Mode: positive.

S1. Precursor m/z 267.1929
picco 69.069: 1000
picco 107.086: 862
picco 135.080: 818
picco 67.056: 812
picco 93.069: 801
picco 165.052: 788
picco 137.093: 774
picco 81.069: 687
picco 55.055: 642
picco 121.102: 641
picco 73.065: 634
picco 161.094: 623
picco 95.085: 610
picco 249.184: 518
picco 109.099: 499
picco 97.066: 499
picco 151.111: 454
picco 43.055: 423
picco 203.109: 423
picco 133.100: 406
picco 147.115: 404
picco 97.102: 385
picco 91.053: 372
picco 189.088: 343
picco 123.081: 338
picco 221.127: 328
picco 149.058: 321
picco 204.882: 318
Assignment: Small ions: 91.053 C7H7+, 73.065 C4H9O+, 69.069 C5H9+, 43.055 C3H7+. No confident formula. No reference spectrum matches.

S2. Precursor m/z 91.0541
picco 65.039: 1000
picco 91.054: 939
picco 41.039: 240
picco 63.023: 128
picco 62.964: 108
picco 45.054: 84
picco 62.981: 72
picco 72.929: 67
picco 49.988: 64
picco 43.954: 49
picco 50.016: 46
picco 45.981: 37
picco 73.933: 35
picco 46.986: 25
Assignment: Tentative composition C7H7+. This spectrum alone may not be enough to confirm it. (p = 0.83).
Peak assignments: 41.039: C3H5+ (C4H2 lost); 63.023: C5H3+ (C2H4 lost); 65.039: C5H5+ (C2H2 lost); 91.054: precursor

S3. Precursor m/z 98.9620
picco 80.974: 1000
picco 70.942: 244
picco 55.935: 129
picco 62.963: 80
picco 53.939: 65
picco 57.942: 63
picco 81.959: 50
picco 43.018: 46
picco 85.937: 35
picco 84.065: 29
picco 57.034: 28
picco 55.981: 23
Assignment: Likely inorganic or metal-containing ion. (p = 0.80).

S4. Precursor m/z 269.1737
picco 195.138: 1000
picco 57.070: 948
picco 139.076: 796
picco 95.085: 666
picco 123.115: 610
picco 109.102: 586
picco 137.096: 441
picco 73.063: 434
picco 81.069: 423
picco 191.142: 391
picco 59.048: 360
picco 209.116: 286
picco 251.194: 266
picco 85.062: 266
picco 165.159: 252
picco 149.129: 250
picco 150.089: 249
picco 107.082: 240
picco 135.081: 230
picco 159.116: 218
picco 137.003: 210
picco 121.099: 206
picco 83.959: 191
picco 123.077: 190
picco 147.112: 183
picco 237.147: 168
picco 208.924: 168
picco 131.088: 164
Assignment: Tentative composition C15H25O4+.

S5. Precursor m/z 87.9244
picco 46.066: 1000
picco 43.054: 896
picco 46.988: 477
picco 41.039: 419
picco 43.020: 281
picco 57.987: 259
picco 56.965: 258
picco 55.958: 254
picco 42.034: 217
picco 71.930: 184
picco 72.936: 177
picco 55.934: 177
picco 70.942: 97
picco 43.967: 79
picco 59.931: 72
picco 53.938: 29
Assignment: No confident formula. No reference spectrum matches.

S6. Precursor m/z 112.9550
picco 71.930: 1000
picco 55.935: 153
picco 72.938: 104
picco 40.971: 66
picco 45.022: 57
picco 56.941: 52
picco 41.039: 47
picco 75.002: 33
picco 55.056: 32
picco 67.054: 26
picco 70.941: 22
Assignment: Likely inorganic or metal-containing ion. (p = 0.80).

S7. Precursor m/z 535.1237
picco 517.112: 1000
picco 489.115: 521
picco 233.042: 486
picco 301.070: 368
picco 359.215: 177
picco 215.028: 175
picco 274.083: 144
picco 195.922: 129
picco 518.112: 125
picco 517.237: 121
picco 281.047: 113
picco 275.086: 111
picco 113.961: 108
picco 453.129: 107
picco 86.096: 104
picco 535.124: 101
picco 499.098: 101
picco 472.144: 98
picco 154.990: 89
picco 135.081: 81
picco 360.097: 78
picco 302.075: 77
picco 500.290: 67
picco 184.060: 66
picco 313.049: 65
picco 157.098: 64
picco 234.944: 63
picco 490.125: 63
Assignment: Precursor loses H2O to 517.112. Small ions: 86.096 C5H12N+. No confident formula. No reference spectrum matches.

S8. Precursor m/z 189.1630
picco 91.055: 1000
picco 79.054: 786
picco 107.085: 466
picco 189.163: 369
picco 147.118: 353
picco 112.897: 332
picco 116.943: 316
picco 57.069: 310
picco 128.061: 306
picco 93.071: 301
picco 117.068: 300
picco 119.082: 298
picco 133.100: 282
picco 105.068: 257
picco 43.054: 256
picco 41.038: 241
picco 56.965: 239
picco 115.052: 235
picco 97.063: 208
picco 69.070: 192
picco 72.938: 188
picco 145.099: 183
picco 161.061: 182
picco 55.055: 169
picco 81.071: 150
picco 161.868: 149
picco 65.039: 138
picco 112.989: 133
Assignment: Tentative composition C14H21+.

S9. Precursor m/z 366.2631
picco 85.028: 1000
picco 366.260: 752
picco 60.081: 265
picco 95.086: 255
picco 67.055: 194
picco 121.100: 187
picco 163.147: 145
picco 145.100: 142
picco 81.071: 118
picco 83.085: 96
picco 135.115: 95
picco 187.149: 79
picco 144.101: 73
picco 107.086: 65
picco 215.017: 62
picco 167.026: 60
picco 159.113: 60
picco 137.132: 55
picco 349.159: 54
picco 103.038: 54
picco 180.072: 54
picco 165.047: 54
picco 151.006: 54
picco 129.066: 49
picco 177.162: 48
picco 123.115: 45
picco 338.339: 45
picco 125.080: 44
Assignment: Ranked ion formulas (unconfirmed): C21H36NO4+, score 0.74. Assuming C21H36NO4+: assigned ions: 163.147 C12H19+, 145.100 C11H13+, 144.101 C7H14NO2+, 137.132 C10H17+, 121.100 C9H13+, 107.086 C8H11+, 95.086 C7H11+, 85.028 C4H5O2+, 83.085 C6H11+, 67.055 C5H7+, 60.081 C3H10N+. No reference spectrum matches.

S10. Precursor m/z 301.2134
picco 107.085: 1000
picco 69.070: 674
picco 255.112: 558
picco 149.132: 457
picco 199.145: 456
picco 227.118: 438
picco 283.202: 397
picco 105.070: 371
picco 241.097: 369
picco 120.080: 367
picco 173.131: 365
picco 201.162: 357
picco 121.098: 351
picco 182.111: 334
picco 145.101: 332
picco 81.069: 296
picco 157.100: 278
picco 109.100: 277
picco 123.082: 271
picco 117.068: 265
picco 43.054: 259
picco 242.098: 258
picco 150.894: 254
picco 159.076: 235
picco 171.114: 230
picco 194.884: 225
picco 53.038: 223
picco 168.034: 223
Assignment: Precursor loses H2O to 283.202. Small ions: 159.076 C6H11N2O3+, 149.132 C11H17+, 107.085 C8H11+, 105.070 C8H9+, 81.069 C6H9+, 69.070 C5H9+, 53.038 C4H5+, 43.054 C3H7+. No confident formula. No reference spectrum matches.

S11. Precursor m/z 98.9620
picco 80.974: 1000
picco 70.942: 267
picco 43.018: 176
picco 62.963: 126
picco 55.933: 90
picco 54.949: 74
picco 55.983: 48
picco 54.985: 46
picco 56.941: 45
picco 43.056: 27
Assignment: Likely inorganic or metal-containing ion. (p = 0.80).

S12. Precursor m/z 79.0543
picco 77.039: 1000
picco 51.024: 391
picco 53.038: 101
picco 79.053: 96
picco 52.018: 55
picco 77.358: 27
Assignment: Tentative composition C6H7+.

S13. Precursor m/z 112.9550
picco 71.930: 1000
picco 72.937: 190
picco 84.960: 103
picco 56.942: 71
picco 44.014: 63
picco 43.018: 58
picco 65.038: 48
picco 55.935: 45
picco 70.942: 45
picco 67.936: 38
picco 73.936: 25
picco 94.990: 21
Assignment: Likely inorganic or metal-containing ion. (p = 0.80).

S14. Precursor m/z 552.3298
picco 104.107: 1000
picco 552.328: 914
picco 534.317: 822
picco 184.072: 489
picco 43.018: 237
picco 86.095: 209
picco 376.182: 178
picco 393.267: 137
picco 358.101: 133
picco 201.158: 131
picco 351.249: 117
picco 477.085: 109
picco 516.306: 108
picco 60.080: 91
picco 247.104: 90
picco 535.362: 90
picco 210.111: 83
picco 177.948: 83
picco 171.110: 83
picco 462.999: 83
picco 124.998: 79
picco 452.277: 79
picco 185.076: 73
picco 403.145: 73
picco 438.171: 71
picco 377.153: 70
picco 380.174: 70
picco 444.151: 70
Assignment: Small ions: 104.107 C5H14NO+, 60.080 C3H10N+, 43.018 C2H3O+. No confident formula. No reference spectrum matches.

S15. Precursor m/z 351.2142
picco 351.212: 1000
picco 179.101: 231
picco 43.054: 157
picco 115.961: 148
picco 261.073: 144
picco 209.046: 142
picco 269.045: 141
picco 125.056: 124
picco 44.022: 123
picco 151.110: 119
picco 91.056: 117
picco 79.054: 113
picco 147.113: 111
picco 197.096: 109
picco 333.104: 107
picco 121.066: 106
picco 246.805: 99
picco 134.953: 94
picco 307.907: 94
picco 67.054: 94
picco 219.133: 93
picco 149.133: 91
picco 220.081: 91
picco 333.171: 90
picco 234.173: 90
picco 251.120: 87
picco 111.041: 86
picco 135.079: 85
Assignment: Tentative composition C18H32NaO5+. This spectrum alone may not be enough to confirm it.

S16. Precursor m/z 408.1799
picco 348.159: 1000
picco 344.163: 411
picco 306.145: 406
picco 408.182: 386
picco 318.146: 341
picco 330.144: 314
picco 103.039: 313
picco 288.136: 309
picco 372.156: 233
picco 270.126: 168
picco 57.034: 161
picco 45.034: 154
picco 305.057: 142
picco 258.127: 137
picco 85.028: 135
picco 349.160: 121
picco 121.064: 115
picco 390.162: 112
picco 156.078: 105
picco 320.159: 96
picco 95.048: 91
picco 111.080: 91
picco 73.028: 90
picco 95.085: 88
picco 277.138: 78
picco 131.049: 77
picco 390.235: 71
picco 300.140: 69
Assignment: Tentative composition C24H26NO5+. (p = 0.76).
Peak assignments: 45.034: C2H5O+; 57.034: C3H5O+; 73.028: C3H5O2+; 85.028: C4H5O2+; 95.048: C6H7O+; 95.085: C7H11+; 103.039: C4H7O3+; 111.080: C7H11O+; 121.064: C8H9O+; 131.049: C9H7O+; 258.127: C19H16N+; 288.136: C17H20O4+•; 306.145: C17H22O5+•; 318.146: C18H22O5+•; 330.144: C19H22O5+•; 344.163: C23H22NO2+ (CH2O2 + H2O lost); 348.159: C22H22NO3+ (C2H4O2 lost); 408.182: precursor

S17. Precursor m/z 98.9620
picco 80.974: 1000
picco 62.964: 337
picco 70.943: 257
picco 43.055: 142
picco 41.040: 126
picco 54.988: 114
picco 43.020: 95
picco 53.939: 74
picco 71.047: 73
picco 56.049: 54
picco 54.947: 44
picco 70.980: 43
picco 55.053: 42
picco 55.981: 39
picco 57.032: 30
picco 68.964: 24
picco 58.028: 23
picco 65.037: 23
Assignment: Likely inorganic or metal-containing ion. (p = 0.80).

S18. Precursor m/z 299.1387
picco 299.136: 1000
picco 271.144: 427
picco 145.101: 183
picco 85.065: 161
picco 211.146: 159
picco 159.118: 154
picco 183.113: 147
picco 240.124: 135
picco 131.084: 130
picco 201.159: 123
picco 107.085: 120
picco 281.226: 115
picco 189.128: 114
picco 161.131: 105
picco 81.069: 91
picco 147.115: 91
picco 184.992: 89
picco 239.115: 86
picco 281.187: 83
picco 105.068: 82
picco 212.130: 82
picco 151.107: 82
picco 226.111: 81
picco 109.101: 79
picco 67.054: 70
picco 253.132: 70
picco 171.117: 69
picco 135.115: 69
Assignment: Precursor loses CO to 271.144, CH2O2 to 253.132. Small ions: 171.117 C13H15+, 151.107 C5H15N2O3+, 145.101 C11H13+, 109.101 C8H13+, 107.085 C8H11+, 67.054 C5H7+. No confident formula. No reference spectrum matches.

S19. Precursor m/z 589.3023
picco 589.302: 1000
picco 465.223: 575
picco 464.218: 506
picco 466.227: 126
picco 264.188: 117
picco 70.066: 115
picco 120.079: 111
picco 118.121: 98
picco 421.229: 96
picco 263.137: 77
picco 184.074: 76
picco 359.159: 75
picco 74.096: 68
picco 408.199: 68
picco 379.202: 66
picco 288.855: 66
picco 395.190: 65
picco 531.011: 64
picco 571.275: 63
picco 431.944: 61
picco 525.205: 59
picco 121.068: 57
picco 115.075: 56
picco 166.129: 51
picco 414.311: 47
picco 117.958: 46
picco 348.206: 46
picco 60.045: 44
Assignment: Small ions: 115.075 C6H11O2+, 74.096 C4H12N+. No confident formula. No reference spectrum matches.

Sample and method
Source: Homo sapiens
Instrument: 6545 Q-TOF LC/MS
Study: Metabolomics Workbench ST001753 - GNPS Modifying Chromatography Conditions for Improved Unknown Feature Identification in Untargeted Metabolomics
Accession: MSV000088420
